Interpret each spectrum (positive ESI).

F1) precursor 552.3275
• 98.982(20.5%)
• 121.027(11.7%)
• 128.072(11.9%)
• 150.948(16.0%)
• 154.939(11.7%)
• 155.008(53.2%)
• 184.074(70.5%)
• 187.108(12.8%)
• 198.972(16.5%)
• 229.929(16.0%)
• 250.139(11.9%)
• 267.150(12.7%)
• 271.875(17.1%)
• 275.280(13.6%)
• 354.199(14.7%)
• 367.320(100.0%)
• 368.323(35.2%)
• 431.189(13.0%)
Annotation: Tentative composition C26H51NO9P+. It comes off at 595 s.

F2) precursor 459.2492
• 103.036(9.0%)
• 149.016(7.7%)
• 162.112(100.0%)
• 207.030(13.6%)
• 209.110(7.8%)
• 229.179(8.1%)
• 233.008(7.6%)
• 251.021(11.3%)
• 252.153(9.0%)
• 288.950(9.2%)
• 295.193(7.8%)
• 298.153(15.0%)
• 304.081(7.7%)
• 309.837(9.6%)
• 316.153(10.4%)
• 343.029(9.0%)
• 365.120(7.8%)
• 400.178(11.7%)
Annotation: Tentative composition C21H41NaO7P+. Another ion of the same compound would help confirm this. Some main peaks are unassigned, so the spectrum may be mixed. It comes off at 420 s.

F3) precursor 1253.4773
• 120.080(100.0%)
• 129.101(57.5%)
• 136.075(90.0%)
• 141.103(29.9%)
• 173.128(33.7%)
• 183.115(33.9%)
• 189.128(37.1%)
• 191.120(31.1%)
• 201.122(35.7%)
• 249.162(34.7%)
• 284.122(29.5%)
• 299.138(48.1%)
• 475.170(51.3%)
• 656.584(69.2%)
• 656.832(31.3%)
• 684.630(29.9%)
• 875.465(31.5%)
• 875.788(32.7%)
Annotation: Fragments with one fitting formula: 141.103 C7H13N2O+. It comes off at 394 s.

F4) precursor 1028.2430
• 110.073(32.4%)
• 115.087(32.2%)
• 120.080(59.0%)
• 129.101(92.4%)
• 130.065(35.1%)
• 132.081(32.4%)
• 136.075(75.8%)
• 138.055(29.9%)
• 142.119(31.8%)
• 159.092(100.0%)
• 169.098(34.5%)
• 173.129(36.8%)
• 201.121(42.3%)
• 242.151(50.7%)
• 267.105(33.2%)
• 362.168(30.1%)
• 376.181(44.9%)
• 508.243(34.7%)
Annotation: Fragments with one fitting formula: 132.081 C9H10N+, 130.065 C9H8N+, 115.087 C5H11N2O+. It comes off at 429 s.

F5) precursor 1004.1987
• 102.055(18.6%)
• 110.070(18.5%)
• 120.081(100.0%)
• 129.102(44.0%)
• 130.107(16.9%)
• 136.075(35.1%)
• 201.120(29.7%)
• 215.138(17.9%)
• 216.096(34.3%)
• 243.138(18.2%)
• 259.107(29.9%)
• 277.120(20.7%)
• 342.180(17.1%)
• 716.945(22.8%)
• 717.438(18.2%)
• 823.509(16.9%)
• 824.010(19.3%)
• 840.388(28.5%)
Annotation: Fragments with one fitting formula: 102.055 C4H8NO2+. It comes off at 397 s.

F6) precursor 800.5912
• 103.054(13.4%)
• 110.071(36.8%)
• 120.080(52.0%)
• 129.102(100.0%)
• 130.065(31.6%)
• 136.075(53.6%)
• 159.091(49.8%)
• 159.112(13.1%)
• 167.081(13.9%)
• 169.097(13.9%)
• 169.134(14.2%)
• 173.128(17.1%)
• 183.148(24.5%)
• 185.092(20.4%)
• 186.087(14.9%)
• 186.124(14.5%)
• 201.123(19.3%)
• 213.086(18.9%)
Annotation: Fragments with one fitting formula: 130.065 C9H8N+, 103.054 C8H7+. It comes off at 400 s.

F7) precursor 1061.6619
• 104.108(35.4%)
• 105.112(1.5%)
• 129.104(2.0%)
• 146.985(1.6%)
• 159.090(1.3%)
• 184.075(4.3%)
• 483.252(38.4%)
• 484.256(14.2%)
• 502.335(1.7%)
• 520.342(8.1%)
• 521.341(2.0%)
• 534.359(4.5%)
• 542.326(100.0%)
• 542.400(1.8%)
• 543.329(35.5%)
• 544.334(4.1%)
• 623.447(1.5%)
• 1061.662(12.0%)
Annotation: Tentative composition C52H100N2NaO14P2+. Some main peaks are unassigned, so the spectrum may be mixed. It comes off at 508 s.

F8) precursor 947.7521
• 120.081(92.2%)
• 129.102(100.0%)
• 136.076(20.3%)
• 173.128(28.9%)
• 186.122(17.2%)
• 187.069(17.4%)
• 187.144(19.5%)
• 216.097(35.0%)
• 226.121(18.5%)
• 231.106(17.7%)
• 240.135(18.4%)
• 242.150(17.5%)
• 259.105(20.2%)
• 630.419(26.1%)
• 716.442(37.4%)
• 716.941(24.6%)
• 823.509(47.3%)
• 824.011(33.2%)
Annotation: No annotation. It comes off at 397 s.

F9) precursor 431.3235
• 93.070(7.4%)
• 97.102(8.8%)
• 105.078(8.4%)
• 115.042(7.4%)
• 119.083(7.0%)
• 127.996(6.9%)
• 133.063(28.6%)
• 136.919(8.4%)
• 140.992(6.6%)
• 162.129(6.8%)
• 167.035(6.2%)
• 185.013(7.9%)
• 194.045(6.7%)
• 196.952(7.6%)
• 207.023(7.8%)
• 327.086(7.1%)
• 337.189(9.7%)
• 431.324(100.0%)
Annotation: Fragments with one fitting formula: 97.102 C7H13+, 93.070 C7H9+. It comes off at 495 s.

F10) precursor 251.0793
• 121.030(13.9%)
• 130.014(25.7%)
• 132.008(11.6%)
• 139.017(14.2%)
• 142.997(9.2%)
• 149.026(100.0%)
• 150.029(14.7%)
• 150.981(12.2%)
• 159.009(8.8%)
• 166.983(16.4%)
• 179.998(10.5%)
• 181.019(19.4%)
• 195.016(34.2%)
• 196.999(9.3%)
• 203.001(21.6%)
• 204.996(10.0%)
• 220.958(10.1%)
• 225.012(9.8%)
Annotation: Candidate ion formulas, none certain: C8H16N2O5P+ 0.09. Neutral losses: C4H8 to 195.016. It comes off at 405 s.

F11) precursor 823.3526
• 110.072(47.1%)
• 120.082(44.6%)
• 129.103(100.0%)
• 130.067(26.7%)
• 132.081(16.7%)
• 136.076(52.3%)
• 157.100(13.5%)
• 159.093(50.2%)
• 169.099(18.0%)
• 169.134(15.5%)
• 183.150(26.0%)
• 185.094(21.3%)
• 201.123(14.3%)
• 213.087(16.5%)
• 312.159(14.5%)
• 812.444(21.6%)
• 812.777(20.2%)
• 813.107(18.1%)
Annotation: Fragments with one fitting formula: 132.081 C9H10N+. It comes off at 402 s.

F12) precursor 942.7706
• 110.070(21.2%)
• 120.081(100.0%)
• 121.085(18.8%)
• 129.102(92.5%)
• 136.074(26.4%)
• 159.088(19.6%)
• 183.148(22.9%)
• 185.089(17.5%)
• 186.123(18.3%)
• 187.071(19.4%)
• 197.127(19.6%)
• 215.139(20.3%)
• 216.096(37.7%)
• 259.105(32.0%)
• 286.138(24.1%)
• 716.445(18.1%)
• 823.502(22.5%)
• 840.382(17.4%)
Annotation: No annotation. It comes off at 434 s.

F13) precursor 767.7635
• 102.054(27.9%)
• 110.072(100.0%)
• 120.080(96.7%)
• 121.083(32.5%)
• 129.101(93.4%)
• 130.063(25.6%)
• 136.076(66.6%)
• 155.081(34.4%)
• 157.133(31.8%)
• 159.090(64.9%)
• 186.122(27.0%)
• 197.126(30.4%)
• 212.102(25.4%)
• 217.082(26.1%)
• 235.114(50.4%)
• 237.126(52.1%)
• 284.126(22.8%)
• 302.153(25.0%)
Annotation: Fragments with one fitting formula: 102.054 C4H8NO2+. It comes off at 416 s.

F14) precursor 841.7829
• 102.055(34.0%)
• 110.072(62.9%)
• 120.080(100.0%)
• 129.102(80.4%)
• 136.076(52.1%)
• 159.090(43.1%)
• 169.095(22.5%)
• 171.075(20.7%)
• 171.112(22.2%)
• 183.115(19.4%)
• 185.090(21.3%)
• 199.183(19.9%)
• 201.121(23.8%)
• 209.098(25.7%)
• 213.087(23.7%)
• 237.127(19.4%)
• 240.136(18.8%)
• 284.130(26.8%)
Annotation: Fragments with one fitting formula: 102.055 C4H8NO2+. It comes off at 418 s.

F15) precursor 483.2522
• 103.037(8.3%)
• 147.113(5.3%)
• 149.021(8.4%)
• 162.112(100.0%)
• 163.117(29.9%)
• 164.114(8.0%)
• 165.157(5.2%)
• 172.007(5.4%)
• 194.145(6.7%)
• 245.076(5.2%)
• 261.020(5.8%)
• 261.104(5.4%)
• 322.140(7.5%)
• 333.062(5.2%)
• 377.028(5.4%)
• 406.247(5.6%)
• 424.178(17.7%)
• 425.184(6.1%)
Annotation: Neutral losses: C3H9N to 424.178. Fragments with one fitting formula: 103.037 C4H7O3+. It comes off at 414 s.

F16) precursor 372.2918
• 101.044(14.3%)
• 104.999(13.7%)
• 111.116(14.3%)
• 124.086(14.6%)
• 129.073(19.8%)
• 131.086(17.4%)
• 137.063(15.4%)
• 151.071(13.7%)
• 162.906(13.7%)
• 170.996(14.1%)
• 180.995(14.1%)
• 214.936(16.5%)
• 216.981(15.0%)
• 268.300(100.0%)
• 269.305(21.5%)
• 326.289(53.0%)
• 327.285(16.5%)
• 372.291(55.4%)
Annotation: Candidate ion formulas, none certain: C21H42NO2S+ 0.51. If right, neutral C21H41NO2S, [M+H]+. Assuming C21H42NO2S+: main product ions: 326.289 C20H40NS+, 268.300 C18H38N+, 137.063 C5H13O2S+, 131.086 C10H11+, 129.073 C7H13S+, 111.116 C8H15+, 104.999 C3H5O2S+. It comes off at 628 s.

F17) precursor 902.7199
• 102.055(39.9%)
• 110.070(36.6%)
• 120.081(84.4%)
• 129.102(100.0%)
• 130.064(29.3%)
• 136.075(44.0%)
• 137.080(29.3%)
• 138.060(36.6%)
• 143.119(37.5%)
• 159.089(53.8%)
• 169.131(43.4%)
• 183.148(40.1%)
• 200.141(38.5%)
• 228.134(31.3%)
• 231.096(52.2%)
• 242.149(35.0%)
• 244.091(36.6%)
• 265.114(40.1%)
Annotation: Fragments with one fitting formula: 143.119 C7H15N2O+, 102.055 C4H8NO2+. It comes off at 481 s.

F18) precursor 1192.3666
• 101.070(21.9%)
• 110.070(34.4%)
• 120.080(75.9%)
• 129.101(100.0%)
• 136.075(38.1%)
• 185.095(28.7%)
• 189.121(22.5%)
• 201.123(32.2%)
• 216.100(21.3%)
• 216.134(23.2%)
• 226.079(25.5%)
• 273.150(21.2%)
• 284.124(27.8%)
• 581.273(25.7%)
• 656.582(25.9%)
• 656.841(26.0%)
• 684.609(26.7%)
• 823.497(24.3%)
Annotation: Fragments with one fitting formula: 101.070 C4H9N2O+. It comes off at 400 s.

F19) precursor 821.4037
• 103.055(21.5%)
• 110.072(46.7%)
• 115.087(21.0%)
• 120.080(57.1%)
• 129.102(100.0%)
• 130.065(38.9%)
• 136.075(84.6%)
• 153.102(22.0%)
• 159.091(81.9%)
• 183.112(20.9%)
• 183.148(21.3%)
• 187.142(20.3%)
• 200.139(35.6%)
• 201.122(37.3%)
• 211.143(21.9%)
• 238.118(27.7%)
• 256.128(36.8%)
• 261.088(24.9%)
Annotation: Fragments with one fitting formula: 130.065 C9H8N+, 115.087 C5H11N2O+, 103.055 C8H7+. It comes off at 434 s.

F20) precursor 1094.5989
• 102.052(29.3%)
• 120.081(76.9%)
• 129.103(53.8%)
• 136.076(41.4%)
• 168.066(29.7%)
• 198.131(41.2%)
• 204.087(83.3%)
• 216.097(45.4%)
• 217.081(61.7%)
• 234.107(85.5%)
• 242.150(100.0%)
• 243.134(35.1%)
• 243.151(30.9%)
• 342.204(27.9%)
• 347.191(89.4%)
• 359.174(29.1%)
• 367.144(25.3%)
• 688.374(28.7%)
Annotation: Not annotated. It comes off at 474 s.

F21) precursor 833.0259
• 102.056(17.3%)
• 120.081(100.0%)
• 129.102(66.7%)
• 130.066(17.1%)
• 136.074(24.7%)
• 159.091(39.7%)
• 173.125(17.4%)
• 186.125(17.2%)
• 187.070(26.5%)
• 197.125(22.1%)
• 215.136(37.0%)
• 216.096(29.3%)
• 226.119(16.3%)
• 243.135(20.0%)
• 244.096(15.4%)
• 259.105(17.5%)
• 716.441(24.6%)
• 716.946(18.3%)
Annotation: Fragments with one fitting formula: 130.066 C9H8N+, 102.056 C4H8NO2+. It comes off at 454 s.

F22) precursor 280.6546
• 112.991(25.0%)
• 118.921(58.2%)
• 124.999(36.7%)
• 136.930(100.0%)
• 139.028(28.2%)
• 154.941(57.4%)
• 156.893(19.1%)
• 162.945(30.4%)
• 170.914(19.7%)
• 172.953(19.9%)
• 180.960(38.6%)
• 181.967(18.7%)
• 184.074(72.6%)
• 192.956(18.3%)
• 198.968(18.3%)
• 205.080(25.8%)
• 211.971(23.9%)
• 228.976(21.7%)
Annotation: Reads as inorganic or metal-containing ion. This scan alone may not settle the call. (p = 0.76). It comes off at 541 s.

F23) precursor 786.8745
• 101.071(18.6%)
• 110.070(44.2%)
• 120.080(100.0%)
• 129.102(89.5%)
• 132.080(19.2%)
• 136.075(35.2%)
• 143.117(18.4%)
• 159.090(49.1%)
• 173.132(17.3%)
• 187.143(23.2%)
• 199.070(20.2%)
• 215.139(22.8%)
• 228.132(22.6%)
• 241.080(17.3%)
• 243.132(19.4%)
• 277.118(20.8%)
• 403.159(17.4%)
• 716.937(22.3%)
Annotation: Fragments with one fitting formula: 101.071 C4H9N2O+. It comes off at 454 s.

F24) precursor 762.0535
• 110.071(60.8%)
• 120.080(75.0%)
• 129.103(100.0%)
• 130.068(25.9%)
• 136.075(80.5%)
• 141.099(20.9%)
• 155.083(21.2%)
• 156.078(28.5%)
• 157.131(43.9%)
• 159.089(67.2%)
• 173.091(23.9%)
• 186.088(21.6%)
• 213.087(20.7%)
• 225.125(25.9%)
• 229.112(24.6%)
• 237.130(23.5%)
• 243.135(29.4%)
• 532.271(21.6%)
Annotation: No confident match or formula. It comes off at 416 s.

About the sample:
Organism: Homo sapiens
Acquired on: maXis
Material: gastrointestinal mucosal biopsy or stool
Method: aqueous extract, maXis
Study: Human dataset
MassIVE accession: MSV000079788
